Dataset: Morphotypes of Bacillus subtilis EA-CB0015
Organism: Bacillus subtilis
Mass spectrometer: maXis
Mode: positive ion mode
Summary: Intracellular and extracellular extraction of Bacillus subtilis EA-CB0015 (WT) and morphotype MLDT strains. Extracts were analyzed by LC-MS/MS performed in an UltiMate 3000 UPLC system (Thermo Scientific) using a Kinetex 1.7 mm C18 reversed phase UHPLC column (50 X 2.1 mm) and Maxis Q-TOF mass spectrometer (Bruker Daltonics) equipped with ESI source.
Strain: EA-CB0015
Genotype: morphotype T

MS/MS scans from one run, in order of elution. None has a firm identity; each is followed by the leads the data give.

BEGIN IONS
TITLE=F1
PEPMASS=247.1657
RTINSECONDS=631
107.980 6
121.083 6
124.089 100 C6H10N3+
125.089 14
135.971 10
148.089 18
157.107 6
163.103 6
206.136 6
230.891 7
END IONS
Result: Tentative composition C12H19N6+. This scan alone may not settle the call.

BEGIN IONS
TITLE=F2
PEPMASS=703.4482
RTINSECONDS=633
176.997 4
195.004 100
509.448 11
510.456 8
577.485 16 C34H66NaO5+
578.486 8
635.522 5
701.437 7
701.511 5
703.454 6 C35H69NaO10P+ precursor
END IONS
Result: Tentative composition C35H69NaO10P+.

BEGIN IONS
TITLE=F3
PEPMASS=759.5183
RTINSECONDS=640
97.080 5
100.119 6
195.003 100 C3H9NaO6P+
196.004 7
212.204 5
565.516 23
566.524 6
757.409 5
757.611 12
759.516 12 C39H77NaO10P+ precursor
END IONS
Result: Tentative composition C39H77NaO10P+.

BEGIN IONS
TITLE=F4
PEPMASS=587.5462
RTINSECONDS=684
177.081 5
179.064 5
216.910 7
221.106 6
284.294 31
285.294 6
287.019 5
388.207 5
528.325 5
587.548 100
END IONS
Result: Tentative composition C36H72N2NaO2+. This ion alone may not settle the call.

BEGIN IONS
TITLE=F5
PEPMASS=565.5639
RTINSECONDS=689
219.103 4
281.295 21 C18H37N2+
282.278 100 C18H36NO+
283.283 22
299.303 25
300.308 8
309.324 13
310.309 86 C20H40NO+
311.313 20
327.333 25
END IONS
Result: Likely N-[2-(hexadecanoylamino)ethyl]octadecanamide, CCCCCCCCCCCCCCCCCC(=O)NCCNC(=O)CCCCCCCCCCCCCCC or a close isomer (C36H72N2O2, [M+H]+). Class: Fatty Acyls. This scan alone may not settle the call.
Candidates for C36H72N2O2 [M+H]+, with the chance of each: 0.74 N-[2-(hexadecanoylamino)ethyl]octadecanamide, CCCCCCCCCCCCCCCCCC(=O)NCCNC(=O)CCCCCCCCCCCCCCC; 0.26 something else

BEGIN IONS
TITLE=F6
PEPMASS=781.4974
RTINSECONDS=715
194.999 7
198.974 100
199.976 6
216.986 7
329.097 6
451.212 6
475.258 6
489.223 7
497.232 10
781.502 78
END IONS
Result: Tentative composition C41H75NaO10P+.

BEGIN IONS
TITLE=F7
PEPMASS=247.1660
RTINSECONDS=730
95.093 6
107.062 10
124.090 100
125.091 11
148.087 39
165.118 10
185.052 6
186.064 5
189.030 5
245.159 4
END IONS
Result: Tentative composition C12H19N6+. This scan alone may not settle the call. Much of the strong signal is not assigned to this ion.

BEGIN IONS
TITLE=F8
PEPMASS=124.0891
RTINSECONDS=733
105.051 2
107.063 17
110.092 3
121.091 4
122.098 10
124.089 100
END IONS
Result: Precursor loses NH3 to 107.063. Formula: undetermined. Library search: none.

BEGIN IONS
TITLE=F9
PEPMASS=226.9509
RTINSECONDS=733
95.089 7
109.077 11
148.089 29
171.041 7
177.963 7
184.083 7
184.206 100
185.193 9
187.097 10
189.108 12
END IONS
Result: Formula: undetermined. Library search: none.

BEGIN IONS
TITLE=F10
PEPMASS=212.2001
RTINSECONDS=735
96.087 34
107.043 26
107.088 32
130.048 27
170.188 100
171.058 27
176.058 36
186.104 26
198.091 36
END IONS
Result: Tentative composition C13H26NO+. This scan alone may not settle the call. Much of the strong signal is not assigned to this ion.

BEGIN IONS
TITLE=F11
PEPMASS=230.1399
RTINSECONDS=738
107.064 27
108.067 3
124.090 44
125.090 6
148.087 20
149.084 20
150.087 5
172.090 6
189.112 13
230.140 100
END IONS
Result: Ion formula C12H16N5+; adduct and structure open. This scan alone may not settle the call.

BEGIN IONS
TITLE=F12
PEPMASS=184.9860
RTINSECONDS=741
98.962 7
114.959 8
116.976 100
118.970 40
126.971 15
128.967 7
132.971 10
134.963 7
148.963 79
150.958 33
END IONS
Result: Likely inorganic or metal-containing ion.

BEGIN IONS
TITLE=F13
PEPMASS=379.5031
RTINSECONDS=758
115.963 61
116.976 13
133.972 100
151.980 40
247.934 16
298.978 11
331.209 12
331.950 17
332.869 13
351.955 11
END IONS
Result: Likely inorganic or metal-containing ion. This scan alone may not settle the call.

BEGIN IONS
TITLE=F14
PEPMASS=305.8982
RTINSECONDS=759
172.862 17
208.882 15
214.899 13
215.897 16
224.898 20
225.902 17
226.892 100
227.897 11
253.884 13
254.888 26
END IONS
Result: Likely inorganic or metal-containing ion. This scan alone may not settle the call.

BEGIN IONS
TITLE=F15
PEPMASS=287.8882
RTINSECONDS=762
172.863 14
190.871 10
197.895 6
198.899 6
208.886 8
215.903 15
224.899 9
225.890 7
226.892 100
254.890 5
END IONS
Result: Likely inorganic or metal-containing ion.

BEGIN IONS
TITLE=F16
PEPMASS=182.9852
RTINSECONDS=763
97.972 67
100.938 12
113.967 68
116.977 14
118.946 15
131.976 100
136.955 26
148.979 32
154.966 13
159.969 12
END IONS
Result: Likely inorganic or metal-containing ion.

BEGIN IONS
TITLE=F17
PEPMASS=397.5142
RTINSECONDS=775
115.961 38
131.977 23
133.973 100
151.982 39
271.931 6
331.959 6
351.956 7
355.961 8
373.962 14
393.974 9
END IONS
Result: Likely inorganic or metal-containing ion.

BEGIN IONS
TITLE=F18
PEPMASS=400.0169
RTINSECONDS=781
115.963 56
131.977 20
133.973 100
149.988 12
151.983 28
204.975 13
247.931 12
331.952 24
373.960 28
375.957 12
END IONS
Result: Likely inorganic or metal-containing ion.
